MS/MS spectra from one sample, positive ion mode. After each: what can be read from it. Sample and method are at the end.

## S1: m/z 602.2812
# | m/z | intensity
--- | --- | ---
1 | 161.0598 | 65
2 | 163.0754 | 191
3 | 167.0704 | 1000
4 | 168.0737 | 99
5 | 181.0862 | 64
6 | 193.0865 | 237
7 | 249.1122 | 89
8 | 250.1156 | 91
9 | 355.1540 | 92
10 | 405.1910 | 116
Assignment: Tentatively COc1cc(CC(CO)C(COC2OC(CO)C(O)C(O)C2O)Cc2cc(OC)c(O)c(OC)c2)cc(OC)c1O or a related isomer (C28H40O13, [M+NH4]+). Likely class: Lignan glycosides. Eluted at 2.7 min.
Structure candidates for C28H40O13 [M+NH4]+, most likely first: COc1cc(CC(CO)C(COC2OC(CO)C(O)C(O)C2O)Cc2cc(OC)c(O)c(OC)c2)cc(OC)c1O, p=0.23 | COCC(Cc1cc(OC)c(O)c(OC)c1)C(COC1OC(CO)C(O)C(O)C1O)Cc1cc(O)c(O)c(OC)c1, p=0.04 | COc1cc(CC(CO)C(CO)Cc2cc(OC)c(OC3OC(CO)C(O)C(O)C3O)c(OC)c2)cc(OC)c1O, p=0.03 | none of these, p=0.70

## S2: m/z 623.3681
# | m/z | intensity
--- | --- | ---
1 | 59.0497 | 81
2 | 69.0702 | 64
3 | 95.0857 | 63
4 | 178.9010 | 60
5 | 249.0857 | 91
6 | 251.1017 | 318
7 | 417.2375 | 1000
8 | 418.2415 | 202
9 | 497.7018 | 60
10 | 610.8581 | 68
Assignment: Small ions: 95.0857 C7H11+, 69.0702 C5H9+. Eluted at 7.1 min.

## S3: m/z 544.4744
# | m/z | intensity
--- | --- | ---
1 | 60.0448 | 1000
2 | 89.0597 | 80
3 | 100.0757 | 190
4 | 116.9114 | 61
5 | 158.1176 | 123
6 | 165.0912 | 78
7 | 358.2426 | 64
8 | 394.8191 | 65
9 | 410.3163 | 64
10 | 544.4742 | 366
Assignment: Small ions: 165.0912 C10H13O2+, 158.1176 C8H16NO2+, 100.0757 C5H10NO+, 89.0597 C4H9O2+, 60.0448 C2H6NO+. Eluted at 6.5 min.

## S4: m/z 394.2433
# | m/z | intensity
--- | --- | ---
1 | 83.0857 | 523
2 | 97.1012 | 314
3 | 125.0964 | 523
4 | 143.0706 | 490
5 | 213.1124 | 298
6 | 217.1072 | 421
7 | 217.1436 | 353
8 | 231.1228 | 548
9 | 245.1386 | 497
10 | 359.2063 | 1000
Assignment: Precursor loses H2O + NH3 to 359.2063. Tentative composition C18H36NO8+. This ion alone may not settle the call. Eluted at 3.5 min.

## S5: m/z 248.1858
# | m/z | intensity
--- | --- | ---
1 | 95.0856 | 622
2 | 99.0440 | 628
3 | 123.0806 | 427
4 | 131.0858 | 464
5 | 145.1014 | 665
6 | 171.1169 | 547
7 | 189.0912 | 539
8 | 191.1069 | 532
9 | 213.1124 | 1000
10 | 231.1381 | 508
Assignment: The ion is C12H26NO4+. This scan alone may not settle the call. Eluted at 2.5 min.

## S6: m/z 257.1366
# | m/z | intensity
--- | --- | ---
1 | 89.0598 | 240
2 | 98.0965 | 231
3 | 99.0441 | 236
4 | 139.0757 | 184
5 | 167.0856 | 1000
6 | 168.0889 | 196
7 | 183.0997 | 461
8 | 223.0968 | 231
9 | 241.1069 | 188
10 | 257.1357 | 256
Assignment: Small ions: 99.0441 C5H7O2+, 98.0965 C6H12N+, 89.0598 C4H9O2+. Commonly read as 89.0598 (polyethylene glycol unit), though other structures fit. Eluted at 1.8 min.

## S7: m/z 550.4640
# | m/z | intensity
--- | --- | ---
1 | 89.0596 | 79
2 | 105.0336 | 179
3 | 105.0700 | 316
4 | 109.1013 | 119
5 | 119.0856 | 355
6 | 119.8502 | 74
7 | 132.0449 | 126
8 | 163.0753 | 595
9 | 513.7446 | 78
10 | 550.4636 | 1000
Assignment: Small ions: 119.0856 C9H11+, 109.1013 C8H13+, 105.0700 C8H9+, 89.0596 C4H9O2+. Eluted at 6.7 min.

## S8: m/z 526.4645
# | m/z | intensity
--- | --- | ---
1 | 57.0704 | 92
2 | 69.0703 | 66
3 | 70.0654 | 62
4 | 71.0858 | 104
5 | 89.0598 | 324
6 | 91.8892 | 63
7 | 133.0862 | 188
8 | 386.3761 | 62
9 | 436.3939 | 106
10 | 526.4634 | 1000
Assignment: Small ions: 133.0862 C6H13O3+, 89.0598 C4H9O2+, 71.0858 C5H11+, 70.0654 C4H8N+, 69.0703 C5H9+, 57.0704 C4H9+. Commonly read as 133.0862 (polyethylene glycol unit), 89.0598 (polyethylene glycol unit), 70.0654 (proline immonium), though other structures fit. Eluted at 6.6 min.

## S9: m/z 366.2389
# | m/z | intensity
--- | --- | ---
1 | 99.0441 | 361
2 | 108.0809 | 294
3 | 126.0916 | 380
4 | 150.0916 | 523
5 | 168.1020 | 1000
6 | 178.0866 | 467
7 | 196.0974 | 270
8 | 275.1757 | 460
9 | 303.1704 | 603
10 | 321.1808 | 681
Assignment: Precursor loses C2H7N to 321.1808, C3H9NO2 to 275.1757. Small ions: 150.0916 C9H12NO+, 126.0916 C7H12NO+, 108.0809 C7H10N+, 99.0441 C5H7O2+. Tentative formulas, best first: C19H32N3O4+ 0.82. If right, neutral C19H31N3O4, [M+H]+. Eluted at 3.3 min.

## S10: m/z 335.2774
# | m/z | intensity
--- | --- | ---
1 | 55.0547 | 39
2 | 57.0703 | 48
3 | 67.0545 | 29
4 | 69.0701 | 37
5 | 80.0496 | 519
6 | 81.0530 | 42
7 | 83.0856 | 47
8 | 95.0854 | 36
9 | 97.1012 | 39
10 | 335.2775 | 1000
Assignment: Tentative composition C21H36NO2+. The selected precursor is its M+1 isotope peak. Eluted at 4.3 min.

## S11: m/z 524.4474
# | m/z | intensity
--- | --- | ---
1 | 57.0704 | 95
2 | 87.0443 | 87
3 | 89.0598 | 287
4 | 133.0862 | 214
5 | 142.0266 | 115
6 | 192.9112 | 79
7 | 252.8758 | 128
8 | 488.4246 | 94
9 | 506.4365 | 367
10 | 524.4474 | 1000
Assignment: Precursor loses H2O to 506.4365. Small ions: 133.0862 C6H13O3+, 89.0598 C4H9O2+, 87.0443 C4H7O2+, 57.0704 C4H9+. Commonly read as 133.0862 (polyethylene glycol unit), 89.0598 (polyethylene glycol unit), though other structures fit. Eluted at 6.7 min.

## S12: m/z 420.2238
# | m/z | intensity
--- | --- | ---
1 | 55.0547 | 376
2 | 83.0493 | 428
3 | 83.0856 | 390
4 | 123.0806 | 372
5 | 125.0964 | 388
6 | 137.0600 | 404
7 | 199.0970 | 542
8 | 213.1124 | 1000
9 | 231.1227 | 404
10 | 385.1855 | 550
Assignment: Small ions: 137.0600 C8H9O2+, 125.0964 C8H13O+, 123.0806 C8H11O+, 83.0856 C6H11+, 83.0493 C5H7O+, 55.0547 C4H7+. Tentative formulas, best first: C19H34NO9+ 0.46. Eluted at 3.5 min.

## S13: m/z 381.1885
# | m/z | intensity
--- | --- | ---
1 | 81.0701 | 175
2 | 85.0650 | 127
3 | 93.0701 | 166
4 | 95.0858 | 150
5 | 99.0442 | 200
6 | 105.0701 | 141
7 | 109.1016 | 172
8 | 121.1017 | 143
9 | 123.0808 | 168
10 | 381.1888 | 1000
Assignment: Tentative composition C18H30NaO7+. This ion alone may not settle the call. Eluted at 4.0 min.

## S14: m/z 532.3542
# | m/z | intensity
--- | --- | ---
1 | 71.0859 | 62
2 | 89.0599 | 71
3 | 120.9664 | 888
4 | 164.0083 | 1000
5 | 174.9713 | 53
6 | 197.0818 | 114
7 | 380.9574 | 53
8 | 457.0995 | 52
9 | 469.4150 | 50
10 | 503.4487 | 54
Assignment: Tentative composition C29H52NNaO4P+. This ion alone may not settle the call. Eluted at 6.4 min.

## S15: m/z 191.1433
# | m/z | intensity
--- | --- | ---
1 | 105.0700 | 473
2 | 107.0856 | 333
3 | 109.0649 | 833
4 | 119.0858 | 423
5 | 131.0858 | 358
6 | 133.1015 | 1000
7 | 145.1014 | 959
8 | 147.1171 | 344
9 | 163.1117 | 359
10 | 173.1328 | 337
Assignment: Precursor loses H2O to 173.1328, C2H4 to 163.1117, C2H6O to 145.1014. The ion is C13H19O+. This scan alone may not settle the call. Eluted at 3.3 min.

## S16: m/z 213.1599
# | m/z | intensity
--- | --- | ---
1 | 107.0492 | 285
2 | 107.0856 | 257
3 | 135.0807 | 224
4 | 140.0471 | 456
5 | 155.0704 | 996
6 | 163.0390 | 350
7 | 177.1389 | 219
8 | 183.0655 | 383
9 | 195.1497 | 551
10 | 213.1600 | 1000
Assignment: Precursor loses H2O to 195.1497, 2 H2O to 177.1389. C11H21N2O2+; most likely C11H20N2O2 as [M+H]+. No structure assigned. Eluted at 2.0 min.

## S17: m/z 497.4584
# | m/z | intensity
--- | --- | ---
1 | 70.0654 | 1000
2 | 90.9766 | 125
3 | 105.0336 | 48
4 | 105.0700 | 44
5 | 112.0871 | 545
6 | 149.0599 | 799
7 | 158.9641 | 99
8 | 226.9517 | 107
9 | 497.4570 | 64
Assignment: Small ions: 112.0871 C5H10N3+, 70.0654 C4H8N+. Commonly read as 70.0654 (proline immonium), though other structures fit. Eluted at 7.2 min.

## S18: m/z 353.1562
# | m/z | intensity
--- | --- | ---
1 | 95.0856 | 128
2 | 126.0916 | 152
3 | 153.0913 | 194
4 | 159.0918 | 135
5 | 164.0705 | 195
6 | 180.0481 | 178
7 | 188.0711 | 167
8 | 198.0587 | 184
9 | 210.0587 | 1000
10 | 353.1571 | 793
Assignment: Tentative composition C16H26NaO7+. This ion alone may not settle the call. Eluted at 3.5 min.

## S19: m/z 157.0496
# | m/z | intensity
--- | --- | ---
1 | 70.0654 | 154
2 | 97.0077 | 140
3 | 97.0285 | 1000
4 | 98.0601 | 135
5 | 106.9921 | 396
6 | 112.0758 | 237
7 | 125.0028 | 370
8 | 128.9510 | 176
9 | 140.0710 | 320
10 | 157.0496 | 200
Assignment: Precursor loses C2H4O2 to 97.0285. Small ions: 97.0285 C5H5O2+. Eluted at 0.6 min.

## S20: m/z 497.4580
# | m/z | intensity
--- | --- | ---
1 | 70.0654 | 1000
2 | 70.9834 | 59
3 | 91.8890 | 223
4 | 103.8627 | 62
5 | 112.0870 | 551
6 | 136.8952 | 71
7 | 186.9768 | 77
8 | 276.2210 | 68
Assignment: Small ions: 112.0870 C5H10N3+, 70.0654 C4H8N+. Commonly read as 70.0654 (proline immonium), though other structures fit. Eluted at 7.8 min.

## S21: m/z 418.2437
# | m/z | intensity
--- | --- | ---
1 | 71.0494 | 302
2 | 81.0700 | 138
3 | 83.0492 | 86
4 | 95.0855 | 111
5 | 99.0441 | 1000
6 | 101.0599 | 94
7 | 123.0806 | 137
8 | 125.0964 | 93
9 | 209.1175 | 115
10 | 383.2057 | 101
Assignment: C20H36NO8+; most likely C20H32O8 as [M+NH4]+. No structure assigned. Eluted at 3.7 min.

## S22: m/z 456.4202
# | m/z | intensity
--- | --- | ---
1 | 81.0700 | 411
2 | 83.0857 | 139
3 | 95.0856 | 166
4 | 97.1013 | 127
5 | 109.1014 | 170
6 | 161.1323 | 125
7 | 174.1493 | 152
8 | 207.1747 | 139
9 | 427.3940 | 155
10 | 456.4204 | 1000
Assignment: Tentative composition C31H54NO+. Eluted at 6.3 min.
Structure candidates for C31H53NO [M+H]+, most likely first: COCC12CCC(C)C(C)C1C1=CCC3C4(C)CCCNC(C)(C)C4CCC3(C)C1(C)CC2, p=0.10 | C=C(C)C1CCC2(COC)CCC3(C)C(CCC4C5(C)CCCNC(C)(C)C5CCC43C)C12, p=0.08 | COCC12CCC(C)(C)CC1C1=CCC3C4(C)CCCNC(C)(C)C4CCC3(C)C1(C)CC2, p=0.06 | COCC1(C)CCC2(C)CCC3(C)C(=CCC4C5(C)CCCNC(C)(C)C5CCC43C)C2C1, p=0.05 | none of these, p=0.71

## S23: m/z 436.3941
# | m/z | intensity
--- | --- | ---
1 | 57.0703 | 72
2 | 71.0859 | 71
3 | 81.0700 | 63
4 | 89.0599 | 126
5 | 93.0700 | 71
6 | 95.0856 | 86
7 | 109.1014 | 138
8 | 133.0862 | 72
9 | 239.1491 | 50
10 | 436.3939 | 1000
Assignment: Small ions: 133.0862 C6H13O3+, 109.1014 C8H13+, 95.0856 C7H11+, 93.0700 C7H9+, 89.0599 C4H9O2+, 81.0700 C6H9+, 71.0859 C5H11+, 57.0703 C4H9+. Commonly read as 133.0862 (polyethylene glycol unit), 89.0599 (polyethylene glycol unit), though other structures fit. Eluted at 6.9 min.

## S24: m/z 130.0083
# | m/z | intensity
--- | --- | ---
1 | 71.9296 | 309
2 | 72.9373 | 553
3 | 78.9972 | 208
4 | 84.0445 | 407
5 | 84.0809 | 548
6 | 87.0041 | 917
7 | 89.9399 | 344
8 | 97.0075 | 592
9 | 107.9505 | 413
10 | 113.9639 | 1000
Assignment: No confident match or formula. Eluted at 9.9 min.

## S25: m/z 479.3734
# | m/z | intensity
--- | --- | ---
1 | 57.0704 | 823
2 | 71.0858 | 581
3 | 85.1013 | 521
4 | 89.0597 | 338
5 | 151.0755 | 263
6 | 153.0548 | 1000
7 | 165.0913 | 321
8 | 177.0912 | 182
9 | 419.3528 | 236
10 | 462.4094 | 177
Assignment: Precursor loses C2H4O2 to 419.3528. Fragment formulas: 153.0548 C8H9O3+, 71.0858 C5H11+, 57.0704 C4H9+. Tentative composition C29H51O5+. Eluted at 7.6 min.

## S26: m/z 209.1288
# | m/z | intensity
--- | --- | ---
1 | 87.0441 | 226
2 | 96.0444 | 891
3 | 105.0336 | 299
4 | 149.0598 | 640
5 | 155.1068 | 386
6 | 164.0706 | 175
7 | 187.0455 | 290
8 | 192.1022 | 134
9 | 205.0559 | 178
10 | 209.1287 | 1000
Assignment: Precursor loses NH3 to 192.1022, C2H7N to 164.0706. Tentative composition C11H17N2O2+. Eluted at 1.0 min.

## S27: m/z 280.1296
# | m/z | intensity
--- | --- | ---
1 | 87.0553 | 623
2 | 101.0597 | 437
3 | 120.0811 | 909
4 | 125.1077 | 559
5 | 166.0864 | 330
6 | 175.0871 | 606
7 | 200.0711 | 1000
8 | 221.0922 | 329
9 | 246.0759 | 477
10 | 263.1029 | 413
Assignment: Precursor loses NH3 to 263.1029. Main product ions: 200.0711 C12H10NO2+, 120.0811 C8H10N+, 87.0553 C3H7N2O+. Likely asparaginyl-phenylalanine, NC(=O)CC(N)C(=O)NC(Cc1ccccc1)C(=O)O or a close isomer (C13H17N3O4, [M+H]+). Likely class: Carboxylic acids and derivatives. Eluted at 1.0 min.
Structure candidates for C13H17N3O4 [M+H]+, most likely first: asparaginyl-phenylalanine, NC(=O)CC(N)C(=O)NC(Cc1ccccc1)C(=O)O, p=0.72 | none of these, p=0.28

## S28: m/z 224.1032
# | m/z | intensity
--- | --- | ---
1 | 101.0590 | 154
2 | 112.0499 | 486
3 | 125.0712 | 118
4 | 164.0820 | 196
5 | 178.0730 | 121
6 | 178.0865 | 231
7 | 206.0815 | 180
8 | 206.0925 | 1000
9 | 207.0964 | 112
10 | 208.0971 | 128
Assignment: Precursor loses H2O to 206.0925, C2H4O2 to 164.0820. C10H14N3O3+; most likely C10H13N3O3 as [M+H]+. No structure assigned. Eluted at 0.5 min.

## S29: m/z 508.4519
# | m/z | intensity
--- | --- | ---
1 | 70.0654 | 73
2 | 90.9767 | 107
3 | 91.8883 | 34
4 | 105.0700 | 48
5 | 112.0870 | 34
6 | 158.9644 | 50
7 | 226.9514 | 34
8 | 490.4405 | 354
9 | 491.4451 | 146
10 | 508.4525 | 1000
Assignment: Small ions: 112.0870 C5H10N3+, 105.0700 C8H9+, 70.0654 C4H8N+. Commonly read as 70.0654 (proline immonium), though other structures fit. Eluted at 8.3 min.

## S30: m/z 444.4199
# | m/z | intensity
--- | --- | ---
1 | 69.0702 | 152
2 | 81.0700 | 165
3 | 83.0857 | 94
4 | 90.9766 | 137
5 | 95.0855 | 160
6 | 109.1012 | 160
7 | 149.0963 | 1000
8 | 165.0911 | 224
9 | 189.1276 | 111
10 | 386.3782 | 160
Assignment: Fragment formulas: 149.0963 C10H13O+, 95.0855 C7H11+, 81.0700 C6H9+. Tentative composition C30H54NO+. Eluted at 6.5 min.

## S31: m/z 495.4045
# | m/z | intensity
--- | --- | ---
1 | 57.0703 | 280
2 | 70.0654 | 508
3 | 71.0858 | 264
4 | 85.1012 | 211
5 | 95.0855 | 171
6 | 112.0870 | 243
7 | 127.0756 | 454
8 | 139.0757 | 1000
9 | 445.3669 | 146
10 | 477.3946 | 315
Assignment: Precursor loses H2O to 477.3946. Small ions: 139.0757 C8H11O2+, 127.0756 C7H11O2+, 112.0870 C5H10N3+, 95.0855 C7H11+, 85.1012 C6H13+, 71.0858 C5H11+, 70.0654 C4H8N+, 57.0703 C4H9+. Commonly read as 70.0654 (proline immonium), though other structures fit. Eluted at 7.5 min.

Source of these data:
Species: Homo sapiens
Instrument: Q Exactive
Study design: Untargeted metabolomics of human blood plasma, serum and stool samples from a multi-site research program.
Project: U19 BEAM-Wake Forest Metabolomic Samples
